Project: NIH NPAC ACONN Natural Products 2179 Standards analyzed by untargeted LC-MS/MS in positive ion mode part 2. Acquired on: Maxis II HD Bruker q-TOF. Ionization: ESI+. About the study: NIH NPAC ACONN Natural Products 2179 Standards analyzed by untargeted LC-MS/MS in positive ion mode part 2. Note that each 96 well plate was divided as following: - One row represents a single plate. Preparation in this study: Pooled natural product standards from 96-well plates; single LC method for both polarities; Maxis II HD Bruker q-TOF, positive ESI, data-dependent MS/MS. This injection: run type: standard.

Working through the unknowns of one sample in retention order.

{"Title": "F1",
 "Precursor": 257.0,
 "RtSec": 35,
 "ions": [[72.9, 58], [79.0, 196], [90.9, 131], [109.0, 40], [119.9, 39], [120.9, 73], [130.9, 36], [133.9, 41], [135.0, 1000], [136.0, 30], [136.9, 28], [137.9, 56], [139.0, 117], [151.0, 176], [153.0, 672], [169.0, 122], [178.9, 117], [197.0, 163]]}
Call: Likely inorganic or metal-containing ion.

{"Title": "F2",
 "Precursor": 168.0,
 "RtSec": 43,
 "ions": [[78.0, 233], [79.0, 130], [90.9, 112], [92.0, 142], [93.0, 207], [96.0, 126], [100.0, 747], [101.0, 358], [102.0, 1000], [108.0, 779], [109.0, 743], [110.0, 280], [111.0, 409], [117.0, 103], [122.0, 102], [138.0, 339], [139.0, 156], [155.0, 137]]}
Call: Reads as magnesium adduct ion (MgC5H8N2OS+).

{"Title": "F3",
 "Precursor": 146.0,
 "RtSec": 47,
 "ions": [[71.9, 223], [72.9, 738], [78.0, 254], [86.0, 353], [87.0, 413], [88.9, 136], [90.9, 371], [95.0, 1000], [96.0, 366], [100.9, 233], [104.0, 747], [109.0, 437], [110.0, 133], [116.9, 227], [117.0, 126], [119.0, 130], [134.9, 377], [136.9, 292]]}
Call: Likely inorganic or metal-containing ion.

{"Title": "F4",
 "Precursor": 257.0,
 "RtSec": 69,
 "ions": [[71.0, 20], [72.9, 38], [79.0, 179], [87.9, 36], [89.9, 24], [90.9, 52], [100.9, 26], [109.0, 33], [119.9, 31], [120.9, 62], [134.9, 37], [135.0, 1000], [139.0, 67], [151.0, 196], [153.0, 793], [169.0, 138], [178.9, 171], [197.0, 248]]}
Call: Likely inorganic or metal-containing ion.

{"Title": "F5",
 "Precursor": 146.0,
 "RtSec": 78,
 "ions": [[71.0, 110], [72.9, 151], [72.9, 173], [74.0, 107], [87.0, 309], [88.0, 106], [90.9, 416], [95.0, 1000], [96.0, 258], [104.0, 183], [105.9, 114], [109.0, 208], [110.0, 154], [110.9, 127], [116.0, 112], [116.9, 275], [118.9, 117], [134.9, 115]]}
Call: Likely inorganic or metal-containing ion. A better scan would help confirm this.

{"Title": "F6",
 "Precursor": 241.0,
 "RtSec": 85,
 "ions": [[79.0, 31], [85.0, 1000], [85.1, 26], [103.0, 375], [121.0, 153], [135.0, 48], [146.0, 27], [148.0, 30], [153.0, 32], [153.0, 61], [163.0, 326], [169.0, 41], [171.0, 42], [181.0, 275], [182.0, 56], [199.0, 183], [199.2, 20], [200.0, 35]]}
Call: Likely inorganic or metal-containing ion.

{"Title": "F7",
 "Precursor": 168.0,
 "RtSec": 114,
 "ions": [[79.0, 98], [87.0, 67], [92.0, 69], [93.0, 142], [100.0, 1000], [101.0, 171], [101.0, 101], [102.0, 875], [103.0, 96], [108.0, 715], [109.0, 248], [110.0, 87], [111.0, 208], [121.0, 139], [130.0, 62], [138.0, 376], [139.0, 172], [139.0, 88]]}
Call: Reads as magnesium adduct ion (MgC5H8N2OS+).

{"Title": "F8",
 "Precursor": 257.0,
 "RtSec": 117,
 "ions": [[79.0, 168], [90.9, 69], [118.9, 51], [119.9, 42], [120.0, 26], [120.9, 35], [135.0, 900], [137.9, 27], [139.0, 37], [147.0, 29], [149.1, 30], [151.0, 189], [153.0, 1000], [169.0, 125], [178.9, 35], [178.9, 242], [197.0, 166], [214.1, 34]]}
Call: Likely inorganic or metal-containing ion.

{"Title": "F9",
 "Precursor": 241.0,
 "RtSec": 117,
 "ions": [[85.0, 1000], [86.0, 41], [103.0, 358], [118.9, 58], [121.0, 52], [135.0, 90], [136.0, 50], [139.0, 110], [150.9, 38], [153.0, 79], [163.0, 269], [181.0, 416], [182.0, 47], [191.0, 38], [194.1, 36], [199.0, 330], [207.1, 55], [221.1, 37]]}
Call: Likely inorganic or metal-containing ion.

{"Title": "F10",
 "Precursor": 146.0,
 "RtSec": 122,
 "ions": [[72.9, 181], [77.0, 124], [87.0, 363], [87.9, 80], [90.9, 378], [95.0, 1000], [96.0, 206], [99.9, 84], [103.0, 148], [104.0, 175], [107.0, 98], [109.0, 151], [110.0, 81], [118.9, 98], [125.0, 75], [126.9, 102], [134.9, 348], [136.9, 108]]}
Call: Likely inorganic or metal-containing ion. A better scan would help confirm this.

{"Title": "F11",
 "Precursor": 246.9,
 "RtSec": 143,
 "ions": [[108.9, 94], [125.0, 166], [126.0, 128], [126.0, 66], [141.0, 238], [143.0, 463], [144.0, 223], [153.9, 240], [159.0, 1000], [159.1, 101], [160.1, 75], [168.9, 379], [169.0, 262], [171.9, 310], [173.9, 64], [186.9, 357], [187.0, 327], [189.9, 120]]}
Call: Likely inorganic or metal-containing ion. A better scan would help confirm this.

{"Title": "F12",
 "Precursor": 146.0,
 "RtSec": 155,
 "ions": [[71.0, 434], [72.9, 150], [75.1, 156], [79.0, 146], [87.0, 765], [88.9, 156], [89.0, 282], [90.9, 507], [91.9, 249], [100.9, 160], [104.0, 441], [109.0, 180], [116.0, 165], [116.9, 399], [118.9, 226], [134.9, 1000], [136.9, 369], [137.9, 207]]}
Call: Likely inorganic or metal-containing ion. A better scan would help confirm this.

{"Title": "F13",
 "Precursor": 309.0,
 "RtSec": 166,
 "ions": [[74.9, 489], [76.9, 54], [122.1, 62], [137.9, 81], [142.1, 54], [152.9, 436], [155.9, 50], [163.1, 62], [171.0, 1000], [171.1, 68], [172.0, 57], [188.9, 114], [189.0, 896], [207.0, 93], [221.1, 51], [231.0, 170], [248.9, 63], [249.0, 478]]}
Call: Likely inorganic or metal-containing ion.

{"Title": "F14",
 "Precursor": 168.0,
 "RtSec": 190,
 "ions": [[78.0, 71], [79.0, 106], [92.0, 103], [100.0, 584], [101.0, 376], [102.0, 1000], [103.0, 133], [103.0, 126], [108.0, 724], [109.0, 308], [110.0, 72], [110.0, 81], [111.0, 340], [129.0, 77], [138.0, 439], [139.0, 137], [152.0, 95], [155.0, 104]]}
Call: Reads as magnesium adduct ion (MgC5H8N2OS+).

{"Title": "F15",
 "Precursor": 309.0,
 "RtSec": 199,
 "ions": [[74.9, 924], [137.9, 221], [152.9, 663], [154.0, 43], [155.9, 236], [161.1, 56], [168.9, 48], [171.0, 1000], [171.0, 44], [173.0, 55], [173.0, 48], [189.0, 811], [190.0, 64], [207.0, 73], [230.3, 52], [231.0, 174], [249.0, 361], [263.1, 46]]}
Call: Likely inorganic or metal-containing ion.

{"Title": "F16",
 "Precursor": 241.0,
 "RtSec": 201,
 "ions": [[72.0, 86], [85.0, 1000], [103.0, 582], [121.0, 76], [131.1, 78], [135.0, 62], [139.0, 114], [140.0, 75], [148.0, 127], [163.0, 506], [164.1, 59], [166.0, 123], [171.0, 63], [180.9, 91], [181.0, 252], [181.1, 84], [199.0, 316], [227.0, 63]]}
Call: Likely inorganic or metal-containing ion.

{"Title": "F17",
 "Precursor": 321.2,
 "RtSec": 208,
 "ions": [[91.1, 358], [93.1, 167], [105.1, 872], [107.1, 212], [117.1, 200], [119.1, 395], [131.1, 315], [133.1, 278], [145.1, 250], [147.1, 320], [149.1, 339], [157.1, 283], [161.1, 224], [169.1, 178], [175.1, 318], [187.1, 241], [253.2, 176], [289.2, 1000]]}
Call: Ion C19H29O4+, likely [M+H]+ of C19H28O4; structure open.

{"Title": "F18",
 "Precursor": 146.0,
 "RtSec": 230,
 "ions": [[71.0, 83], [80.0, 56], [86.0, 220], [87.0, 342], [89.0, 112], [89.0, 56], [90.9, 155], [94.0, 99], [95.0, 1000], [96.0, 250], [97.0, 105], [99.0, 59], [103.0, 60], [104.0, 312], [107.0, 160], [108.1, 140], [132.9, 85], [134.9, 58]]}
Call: Likely inorganic or metal-containing ion. A better scan would help confirm this.

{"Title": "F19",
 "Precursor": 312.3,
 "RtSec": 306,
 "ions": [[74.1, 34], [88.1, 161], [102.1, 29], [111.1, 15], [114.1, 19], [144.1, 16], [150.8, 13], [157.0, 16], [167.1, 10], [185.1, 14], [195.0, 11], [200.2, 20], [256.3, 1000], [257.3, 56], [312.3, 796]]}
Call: Ion C20H42NO+, likely [M+H]+ of C20H41NO; structure open.
Chance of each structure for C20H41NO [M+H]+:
- Palmitamide, N-isobutyl-, CCCCCCCCCCCCCCCC(=O)NCC(C)C 0.09
- N-butylhexadecanamide, CCCCCCCCCCCCCCCC(=O)NCCCC 0.08
- other 0.83

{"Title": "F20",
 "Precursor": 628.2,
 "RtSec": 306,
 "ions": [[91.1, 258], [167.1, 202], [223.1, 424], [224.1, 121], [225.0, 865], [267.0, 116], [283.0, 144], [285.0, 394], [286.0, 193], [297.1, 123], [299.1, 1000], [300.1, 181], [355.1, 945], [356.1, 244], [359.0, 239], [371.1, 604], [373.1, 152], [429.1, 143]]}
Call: Likely siloxane background ion.

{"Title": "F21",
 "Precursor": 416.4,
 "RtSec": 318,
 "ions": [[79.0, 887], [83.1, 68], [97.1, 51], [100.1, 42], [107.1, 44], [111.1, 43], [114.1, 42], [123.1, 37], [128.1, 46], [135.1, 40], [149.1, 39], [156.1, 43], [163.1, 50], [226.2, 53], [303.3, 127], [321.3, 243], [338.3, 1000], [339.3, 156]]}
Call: Best ion formula, uncertain: C27H46NO2+. A better scan would help confirm this.

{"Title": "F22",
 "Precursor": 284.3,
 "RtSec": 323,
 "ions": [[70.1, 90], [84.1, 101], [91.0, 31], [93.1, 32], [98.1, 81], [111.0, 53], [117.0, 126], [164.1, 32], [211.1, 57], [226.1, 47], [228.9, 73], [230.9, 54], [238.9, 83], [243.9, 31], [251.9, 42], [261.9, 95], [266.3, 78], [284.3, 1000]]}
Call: Best ion formula, uncertain: C18H38NO+. A better scan would help confirm this.

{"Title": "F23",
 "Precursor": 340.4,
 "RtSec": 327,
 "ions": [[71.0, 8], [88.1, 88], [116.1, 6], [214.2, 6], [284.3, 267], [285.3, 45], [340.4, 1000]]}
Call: Tentatively N-butyloctadecanamide, CCCCCCCCCCCCCCCCCC(=O)NCCCC or a related isomer (C22H45NO, [M+H]+).
Chance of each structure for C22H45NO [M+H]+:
- N-butyloctadecanamide, CCCCCCCCCCCCCCCCCC(=O)NCCCC 0.12
- other 0.88

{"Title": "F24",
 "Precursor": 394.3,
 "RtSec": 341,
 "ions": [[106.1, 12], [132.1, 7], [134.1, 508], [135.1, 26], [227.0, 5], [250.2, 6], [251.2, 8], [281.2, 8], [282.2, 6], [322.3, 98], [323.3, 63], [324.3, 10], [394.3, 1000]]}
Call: Likely DODPA, CC(C)(C)CC(C)(C)c1ccc(Nc2ccc(C(C)(C)CC(C)(C)C)cc2)cc1 (C28H43N, [M+H]+).
Chance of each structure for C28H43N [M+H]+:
- DODPA, CC(C)(C)CC(C)(C)c1ccc(Nc2ccc(C(C)(C)CC(C)(C)C)cc2)cc1 0.71
- CCCCCC(C)(C)c1ccc(Nc2ccc(C(C)(C)CCCCC)cc2)cc1 0.12
- CCC(C)(C)C(C)(C)c1ccc(Nc2ccc(C(C)(C)C(C)(C)CC)cc2)cc1 0.04
- other 0.13

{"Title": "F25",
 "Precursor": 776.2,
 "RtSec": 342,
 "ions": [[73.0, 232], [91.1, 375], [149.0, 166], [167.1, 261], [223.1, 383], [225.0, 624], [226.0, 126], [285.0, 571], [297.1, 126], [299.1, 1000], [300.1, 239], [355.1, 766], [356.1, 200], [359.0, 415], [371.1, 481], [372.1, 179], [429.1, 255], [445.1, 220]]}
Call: Likely siloxane background ion.
